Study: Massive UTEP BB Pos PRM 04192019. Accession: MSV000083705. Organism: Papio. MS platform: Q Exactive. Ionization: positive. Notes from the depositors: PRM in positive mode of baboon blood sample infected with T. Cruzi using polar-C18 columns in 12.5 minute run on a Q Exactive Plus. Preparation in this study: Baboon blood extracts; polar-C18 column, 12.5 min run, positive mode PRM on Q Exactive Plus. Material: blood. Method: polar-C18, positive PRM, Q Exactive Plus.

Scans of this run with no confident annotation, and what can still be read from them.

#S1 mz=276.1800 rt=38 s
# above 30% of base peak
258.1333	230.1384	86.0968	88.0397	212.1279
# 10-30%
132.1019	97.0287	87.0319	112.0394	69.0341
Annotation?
Likely inorganic or metal-containing ion. This scan alone may not settle the call. (p = 0.78)

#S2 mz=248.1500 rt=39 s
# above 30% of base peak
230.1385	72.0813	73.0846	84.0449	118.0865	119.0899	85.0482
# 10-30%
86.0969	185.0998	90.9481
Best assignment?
Best ion formula, uncertain: C11H22NO5+. This scan alone may not settle the call. (p = 0.81).
Peaks: 72.0813 C4H10N+; 84.0449 C4H6NO+; 86.0969 C5H12N+; 118.0865 C5H12NO2+; 230.1385 C11H20NO4+ (H2O lost)

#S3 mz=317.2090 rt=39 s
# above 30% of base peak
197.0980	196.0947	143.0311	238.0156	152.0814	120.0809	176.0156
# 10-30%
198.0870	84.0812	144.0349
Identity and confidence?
Best ion formula, uncertain: C15H29N2O5+. This scan alone may not settle the call. Some main peaks are unassigned, so the spectrum may be mixed.
